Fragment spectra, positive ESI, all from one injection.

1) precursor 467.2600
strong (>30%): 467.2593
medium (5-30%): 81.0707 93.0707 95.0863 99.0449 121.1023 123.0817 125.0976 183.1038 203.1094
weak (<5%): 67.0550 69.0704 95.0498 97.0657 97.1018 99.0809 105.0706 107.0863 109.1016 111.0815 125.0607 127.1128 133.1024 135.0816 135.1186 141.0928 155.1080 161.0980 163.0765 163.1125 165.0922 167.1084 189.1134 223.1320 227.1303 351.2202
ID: Tentative composition C23H40NaO8+. This ion alone may not settle the call. Elutes at 4.6 min.

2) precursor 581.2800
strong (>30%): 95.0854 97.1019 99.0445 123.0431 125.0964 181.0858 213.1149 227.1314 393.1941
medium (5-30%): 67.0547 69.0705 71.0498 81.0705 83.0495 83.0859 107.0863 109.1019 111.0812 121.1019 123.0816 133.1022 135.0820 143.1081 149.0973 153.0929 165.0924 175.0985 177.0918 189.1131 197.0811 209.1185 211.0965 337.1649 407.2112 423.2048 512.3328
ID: By mass alone: 125.0964 C8H13O+, 121.1019 C9H13+, 111.0812 C7H11O+, 109.1019 C8H13+, 107.0863 C8H11+, 99.0445 C5H7O2+, 97.1019 C7H13+, 95.0854 C7H11+, 83.0859 C6H11+, 83.0495 C5H7O+, 81.0705 C6H9+, 71.0498 C4H7O+, 69.0705 C5H9+, 67.0547 C5H7+. Elutes at 4.6 min.

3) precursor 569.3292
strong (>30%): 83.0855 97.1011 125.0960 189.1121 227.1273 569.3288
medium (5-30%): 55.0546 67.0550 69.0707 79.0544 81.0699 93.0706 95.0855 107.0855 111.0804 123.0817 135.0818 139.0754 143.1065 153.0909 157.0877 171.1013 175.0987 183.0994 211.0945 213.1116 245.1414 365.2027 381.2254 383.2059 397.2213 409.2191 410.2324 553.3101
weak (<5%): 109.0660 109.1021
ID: Tentative composition C28H50NaO10+. Elutes at 4.6 min.
Peak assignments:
  55.0546 C4H7+
  67.0550 C5H7+
  69.0707 C5H9+
  79.0544 C6H7+
  81.0699 C6H9+
  83.0855 C6H11+
  93.0706 C7H9+
  95.0855 C7H11+
  97.1011 C7H13+
  107.0855 C8H11+
  109.1021 C8H13+
  111.0804 C7H11O+
  125.0960 C8H13O+
  139.0754 C8H11O2+
  143.1065 C8H15O2+
  153.0909 C9H13O2+
  171.1013 C9H15O3+
  183.0994 C8H16NaO3+
  189.1121 C9H17O4+
  211.0945 C9H16NaO4+
  213.1116 C11H17O4+
  227.1273 C12H19O4+
  409.2191 C20H34NaO7+
  569.3288 C28H50NaO10+ (precursor)

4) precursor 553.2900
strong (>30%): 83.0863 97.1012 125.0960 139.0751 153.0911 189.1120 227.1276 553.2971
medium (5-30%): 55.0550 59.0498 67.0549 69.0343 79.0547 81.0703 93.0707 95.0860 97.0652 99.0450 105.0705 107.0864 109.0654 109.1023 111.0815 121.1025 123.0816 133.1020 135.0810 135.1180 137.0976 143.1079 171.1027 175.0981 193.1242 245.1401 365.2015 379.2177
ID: By mass alone: 135.0810 C9H11O+, 133.1020 C10H13+, 109.0654 C7H9O+, 107.0864 C8H11+, 105.0705 C8H9+, 99.0450 C5H7O2+, 97.1012 C7H13+, 97.0652 C6H9O+, 95.0860 C7H11+, 93.0707 C7H9+, 83.0863 C6H11+, 81.0703 C6H9+, 79.0547 C6H7+, 69.0343 C4H5O+, 67.0549 C5H7+, 59.0498 C3H7O+, 55.0550 C4H7+. Elutes at 4.7 min.

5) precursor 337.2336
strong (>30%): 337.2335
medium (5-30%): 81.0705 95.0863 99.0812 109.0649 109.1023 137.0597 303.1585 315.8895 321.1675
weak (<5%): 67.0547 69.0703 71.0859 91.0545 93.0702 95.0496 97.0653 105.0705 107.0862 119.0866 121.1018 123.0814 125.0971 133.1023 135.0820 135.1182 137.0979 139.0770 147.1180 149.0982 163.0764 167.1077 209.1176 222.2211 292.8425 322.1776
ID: Tentative composition C18H34NaO4+. A better scan would help confirm this. Estimated probability 0.71. Elutes at 4.7 min.
Structure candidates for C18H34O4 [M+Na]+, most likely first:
  18-hydroxy-(9,10)-epoxy-octadecanoate, O=C(O)CCCCCCCC1OC1CCCCCCCCO (18%)
  not listed (82%)
Peak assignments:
  67.0547 C5H7+
  69.0703 C5H9+
  71.0859 C5H11+
  81.0705 C6H9+
  91.0545 C7H7+
  93.0702 C7H9+
  95.0496 C6H7O+
  95.0863 C7H11+
  97.0653 C6H9O+
  99.0812 C6H11O+
  105.0705 C8H9+
  107.0862 C8H11+
  109.0649 C7H9O+
  121.1018 C9H13+
  123.0814 C8H11O+
  137.0597 C8H9O2+
  337.2335 C18H34NaO4+ (precursor)

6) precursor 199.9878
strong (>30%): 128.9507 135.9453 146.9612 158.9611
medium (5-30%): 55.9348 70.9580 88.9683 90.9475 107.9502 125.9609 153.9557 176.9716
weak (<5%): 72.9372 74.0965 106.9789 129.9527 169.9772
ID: Likely inorganic or metal-containing ion. Estimated probability 0.80. Elutes at 4.6 min.

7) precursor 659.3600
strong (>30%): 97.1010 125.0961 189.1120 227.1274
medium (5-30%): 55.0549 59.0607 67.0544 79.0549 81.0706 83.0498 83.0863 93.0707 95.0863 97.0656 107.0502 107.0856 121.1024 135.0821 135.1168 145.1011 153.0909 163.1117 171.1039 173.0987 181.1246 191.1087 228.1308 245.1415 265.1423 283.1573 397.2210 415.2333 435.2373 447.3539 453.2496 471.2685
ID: By mass alone: 145.1011 C11H13+, 135.1168 C10H15+, 107.0856 C8H11+, 97.1010 C7H13+, 97.0656 C6H9O+, 95.0863 C7H11+, 93.0707 C7H9+, 83.0863 C6H11+, 83.0498 C5H7O+, 81.0706 C6H9+, 79.0549 C6H7+, 67.0544 C5H7+, 59.0607 C2H7N2+, 55.0549 C4H7+. Elutes at 4.7 min.

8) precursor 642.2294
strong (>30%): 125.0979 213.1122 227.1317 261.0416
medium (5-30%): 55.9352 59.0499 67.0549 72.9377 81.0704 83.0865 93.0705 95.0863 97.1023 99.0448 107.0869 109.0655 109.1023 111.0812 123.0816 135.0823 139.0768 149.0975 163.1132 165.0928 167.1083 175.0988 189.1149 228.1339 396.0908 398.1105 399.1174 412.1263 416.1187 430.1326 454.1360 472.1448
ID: By mass alone: 111.0812 C7H11O+, 109.0655 C7H9O+, 99.0448 C5H7O2+, 95.0863 C7H11+, 93.0705 C7H9+, 83.0865 C6H11+, 81.0704 C6H9+, 67.0549 C5H7+, 59.0499 C3H7O+. Elutes at 4.7 min.

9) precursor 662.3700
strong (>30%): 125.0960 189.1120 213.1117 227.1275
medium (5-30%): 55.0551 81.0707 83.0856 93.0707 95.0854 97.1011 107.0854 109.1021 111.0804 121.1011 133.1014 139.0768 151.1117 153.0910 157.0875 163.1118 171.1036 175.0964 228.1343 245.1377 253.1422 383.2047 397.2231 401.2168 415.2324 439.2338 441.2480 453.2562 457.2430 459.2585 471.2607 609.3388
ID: Tentative composition C32H56NO13+. A better scan would help confirm this. Estimated probability 0.72. Elutes at 4.6 min.
Peak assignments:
  55.0551 C4H7+
  81.0707 C6H9+
  83.0856 C6H11+
  93.0707 C7H9+
  95.0854 C7H11+
  97.1011 C7H13+
  107.0854 C8H11+
  109.1021 C8H13+
  111.0804 C7H11O+
  121.1011 C9H13+
  125.0960 C8H13O+
  133.1014 C10H13+
  151.1117 C10H15O+
  153.0910 C9H13O2+
  163.1118 C11H15O+
  175.0964 C8H15O4+
  189.1120 C9H17O4+
  213.1117 C11H17O4+
  227.1275 C12H19O4+
  245.1377 C12H21O5+
  253.1422 C14H21O4+
  383.2047 C20H31O7+
  397.2231 C21H33O7+
  401.2168 C20H33O8+
  415.2324 C21H35O8+
  439.2338 C23H35O8+
  441.2480 C23H37O8+
  457.2430 C23H37O9+
  459.2585 C23H39O9+
  471.2607 C24H39O9+

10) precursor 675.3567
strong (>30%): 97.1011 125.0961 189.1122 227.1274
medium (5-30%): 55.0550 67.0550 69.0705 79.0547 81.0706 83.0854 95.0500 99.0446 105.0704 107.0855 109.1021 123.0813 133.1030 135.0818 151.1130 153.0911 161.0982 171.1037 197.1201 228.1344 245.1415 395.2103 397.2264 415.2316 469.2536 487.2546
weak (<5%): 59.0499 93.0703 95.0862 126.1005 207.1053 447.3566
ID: Tentative composition C33H55O14+. This ion alone may not settle the call. Estimated probability 0.62. Elutes at 4.6 min.
Peak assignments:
  55.0550 C4H7+
  59.0499 C3H7O+
  67.0550 C5H7+
  69.0705 C5H9+
  79.0547 C6H7+
  81.0706 C6H9+
  83.0854 C6H11+
  93.0703 C7H9+
  95.0500 C6H7O+
  95.0862 C7H11+
  97.1011 C7H13+
  99.0446 C5H7O2+
  105.0704 C8H9+
  107.0855 C8H11+
  109.1021 C8H13+
  123.0813 C8H11O+
  125.0961 C8H13O+
  153.0911 C9H13O2+
  189.1122 C9H17O4+
  227.1274 C12H19O4+
  415.2316 C21H35O8+
  487.2546 C24H39O10+

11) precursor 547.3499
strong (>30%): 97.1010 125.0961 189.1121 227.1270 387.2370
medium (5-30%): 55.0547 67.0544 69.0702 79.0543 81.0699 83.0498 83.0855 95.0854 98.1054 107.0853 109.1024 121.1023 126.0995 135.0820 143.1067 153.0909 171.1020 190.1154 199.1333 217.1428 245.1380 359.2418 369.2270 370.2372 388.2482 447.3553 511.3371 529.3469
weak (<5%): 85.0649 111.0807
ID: Likely formula C28H50O10 ([M+H]+, ion C28H51O10+). Estimated probability 0.83. Elutes at 4.6 min.
Peak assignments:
  55.0547 C4H7+
  67.0544 C5H7+
  69.0702 C5H9+
  79.0543 C6H7+
  81.0699 C6H9+
  83.0498 C5H7O+
  83.0855 C6H11+
  95.0854 C7H11+
  97.1010 C7H13+
  107.0853 C8H11+
  125.0961 C8H13O+
  143.1067 C8H15O2+
  153.0909 C9H13O2+
  171.1020 C9H15O3+
  189.1121 C9H17O4+
  199.1333 C11H19O3+
  217.1428 C11H21O4+
  227.1270 C12H19O4+
  245.1380 C12H21O5+
  359.2418 C19H35O6+
  369.2270 C20H33O6+
  387.2370 C20H35O7+

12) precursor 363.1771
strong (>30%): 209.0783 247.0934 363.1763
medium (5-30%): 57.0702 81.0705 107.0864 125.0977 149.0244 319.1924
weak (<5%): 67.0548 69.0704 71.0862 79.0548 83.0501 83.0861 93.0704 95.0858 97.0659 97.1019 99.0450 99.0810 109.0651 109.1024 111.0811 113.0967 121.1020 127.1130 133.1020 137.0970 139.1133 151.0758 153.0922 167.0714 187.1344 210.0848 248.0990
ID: Tentative composition C18H28NaO6+. Estimated probability 0.61. Elutes at 4.6 min.
Peak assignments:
  57.0702 C4H9+
  67.0548 C5H7+
  69.0704 C5H9+
  71.0862 C5H11+
  79.0548 C6H7+
  81.0705 C6H9+
  83.0501 C5H7O+
  83.0861 C6H11+
  93.0704 C7H9+
  95.0858 C7H11+
  97.1019 C7H13+
  99.0450 C5H7O2+
  99.0810 C6H11O+
  107.0864 C8H11+
  109.0651 C7H9O+
  111.0811 C7H11O+
  113.0967 C7H13O+
  121.1020 C9H13+
  133.1020 C10H13+
  137.0970 C9H13O+
  151.0758 C9H11O2+
  209.0783 C9H14NaO4+
  247.0934 C12H16NaO4+
  363.1763 C18H28NaO6+ (precursor)

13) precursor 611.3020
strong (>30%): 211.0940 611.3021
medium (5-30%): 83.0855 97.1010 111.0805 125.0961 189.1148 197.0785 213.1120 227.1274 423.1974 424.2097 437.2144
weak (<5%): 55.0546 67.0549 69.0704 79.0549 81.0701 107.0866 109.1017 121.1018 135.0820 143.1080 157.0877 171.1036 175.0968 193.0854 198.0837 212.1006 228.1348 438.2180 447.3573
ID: Tentative composition C29H48NaO12+. Elutes at 4.7 min.
Peak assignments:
  55.0546 C4H7+
  67.0549 C5H7+
  83.0855 C6H11+
  97.1010 C7H13+
  109.1017 C8H13+
  111.0805 C7H11O+
  121.1018 C9H13+
  125.0961 C8H13O+
  175.0968 C8H15O4+
  197.0785 C8H14NaO4+
  211.0940 C9H16NaO4+
  213.1120 C11H17O4+
  227.1274 C12H19O4+
  423.1974 C20H32NaO8+
  424.2097 C22H32O8+•
  611.3021 C29H48NaO12+ (precursor)

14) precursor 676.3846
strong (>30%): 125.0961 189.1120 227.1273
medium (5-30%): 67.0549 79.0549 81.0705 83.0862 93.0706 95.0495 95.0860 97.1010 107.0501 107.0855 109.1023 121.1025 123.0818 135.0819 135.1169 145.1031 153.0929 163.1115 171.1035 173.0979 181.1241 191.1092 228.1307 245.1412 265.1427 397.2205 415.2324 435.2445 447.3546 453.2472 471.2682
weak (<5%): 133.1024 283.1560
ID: By mass alone: 135.1169 C10H15+, 107.0855 C8H11+, 107.0501 C7H7O+, 97.1010 C7H13+, 95.0860 C7H11+, 95.0495 C6H7O+, 93.0706 C7H9+, 83.0862 C6H11+, 81.0705 C6H9+, 79.0549 C6H7+, 67.0549 C5H7+. Elutes at 4.7 min.

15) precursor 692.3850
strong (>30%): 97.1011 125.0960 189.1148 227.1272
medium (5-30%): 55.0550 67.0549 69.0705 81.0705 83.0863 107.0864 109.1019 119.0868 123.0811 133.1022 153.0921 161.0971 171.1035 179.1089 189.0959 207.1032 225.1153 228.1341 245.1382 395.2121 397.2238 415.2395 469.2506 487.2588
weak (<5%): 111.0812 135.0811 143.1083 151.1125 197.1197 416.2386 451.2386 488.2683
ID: Tentative composition C33H58NO14+. A better scan would help confirm this. Estimated probability 0.81. Elutes at 4.6 min.
Peak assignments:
  55.0550 C4H7+
  67.0549 C5H7+
  69.0705 C5H9+
  81.0705 C6H9+
  83.0863 C6H11+
  97.1011 C7H13+
  107.0864 C8H11+
  109.1019 C8H13+
  111.0812 C7H11O+
  123.0811 C8H11O+
  125.0960 C8H13O+
  135.0811 C9H11O+
  151.1125 C10H15O+
  171.1035 C12H13N+•
  189.1148 C12H15NO+•
  225.1153 C15H15NO+•
  227.1272 C12H19O4+
  245.1382 C12H21O5+
  397.2238 C21H33O7+

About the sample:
Organism or sample type: Homo sapiens
Instrument: Q Exactive
Preparation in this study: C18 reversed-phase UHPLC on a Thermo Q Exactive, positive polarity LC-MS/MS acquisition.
Method: C18 RP-UHPLC, positive mode, Q Exactive
Material: feces
Dataset: ONR HumanStudy
